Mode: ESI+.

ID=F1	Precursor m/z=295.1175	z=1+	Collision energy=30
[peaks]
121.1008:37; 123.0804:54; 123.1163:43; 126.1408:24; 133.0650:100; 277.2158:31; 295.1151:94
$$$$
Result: Mass differences fit C6H10O5 to 133.0650. Formula candidates: C15H19O6+ (74% of fragment height). If right, neutral C15H18O6, [M+H]+. If C15H19O6+: fragments: 133.0650 C9H9O+, 123.1163 C9H15+, 123.0804 C8H11O+, 121.1008 C9H13+. The spectrum may be mixed. Retention 1.3 min.

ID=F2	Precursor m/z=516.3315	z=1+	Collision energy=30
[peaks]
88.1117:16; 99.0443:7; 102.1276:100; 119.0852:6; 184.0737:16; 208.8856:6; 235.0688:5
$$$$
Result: Fragments with one fitting formula: 119.0852 C9H11+, 102.1276 C6H16N+, 88.1117 C5H14N+. Retention 1.3 min.

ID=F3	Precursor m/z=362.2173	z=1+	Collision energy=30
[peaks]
85.0644:39 = C5H9O+; 99.0439:95 = C5H7O2+; 101.0597:55 = C5H9O2+; 101.9089:37; 113.0597:100 = C6H9O2+; 184.1707:40; 266.2643:36
$$$$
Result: Ion formula C17H32NO7+; adduct and structure open. This scan alone may not settle the call. Retention 1.3 min.
Structure candidates for C17H28O7 [M+NH4]+, most likely first: [6-oxo-6-(2-prop-2-enoyloxyethoxy)hexyl] 6-hydroxyhexanoate, C=CC(=O)OCCOC(=O)CCCCCOC(=O)CCCCCO: 22% | something else: 78%

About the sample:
Species: Caenorhabditis elegans
Acquired on: Thermo Orbitrap ID-X Tribrid
Sample metadata: medium: NGM plates with OP50, 51 mM NaCl; genotype: osm-8(dr170) ptr-23(dr180) double mutant; time: day 1 adult; method: positive mode lipidomics, C18; material: whole worms (day 1 adults); chromatography: Reversed phase; Thermo Accucore Vanquish C18+ UHPLC (100 x 2.1mm, 1.5um)
Dataset: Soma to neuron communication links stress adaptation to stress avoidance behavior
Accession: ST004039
